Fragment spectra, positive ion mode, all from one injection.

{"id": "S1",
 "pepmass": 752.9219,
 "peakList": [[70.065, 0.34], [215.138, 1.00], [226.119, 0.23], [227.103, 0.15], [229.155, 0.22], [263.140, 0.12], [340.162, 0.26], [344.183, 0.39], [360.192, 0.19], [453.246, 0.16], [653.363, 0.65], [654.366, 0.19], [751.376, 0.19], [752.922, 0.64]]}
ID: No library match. No formula scored well. Small ions: 70.065 C4H8N+. Observed at 5.6 min.

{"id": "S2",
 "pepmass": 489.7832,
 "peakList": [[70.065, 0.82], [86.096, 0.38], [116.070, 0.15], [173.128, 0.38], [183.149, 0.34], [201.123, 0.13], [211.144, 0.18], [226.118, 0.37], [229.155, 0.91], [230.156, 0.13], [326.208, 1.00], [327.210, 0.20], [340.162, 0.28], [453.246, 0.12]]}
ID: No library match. No formula scored well. Small ions: 116.070 C5H10NO2+, 86.096 C5H12N+, 70.065 C4H8N+. Observed at 5.6 min.

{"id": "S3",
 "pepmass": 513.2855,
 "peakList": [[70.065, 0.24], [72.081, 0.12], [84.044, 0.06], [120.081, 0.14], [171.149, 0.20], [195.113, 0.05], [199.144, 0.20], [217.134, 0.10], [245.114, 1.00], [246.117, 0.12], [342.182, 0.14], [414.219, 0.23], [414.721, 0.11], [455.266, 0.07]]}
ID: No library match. No formula scored well. Small ions: 171.149 C9H19N2O+, 84.044 C4H6NO+, 72.081 C4H10N+, 70.065 C4H8N+. Observed at 5.7 min.

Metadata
Organism or sample type: Burkholderia
Acquired on: impact
This injection: extract: solid-phase extraction; medium: LB; strain: Burkholderia cenocepacia J2315; treatment: untreated control; time: 24 h
Data set: Burkholderia trimethoprim LB
Accession: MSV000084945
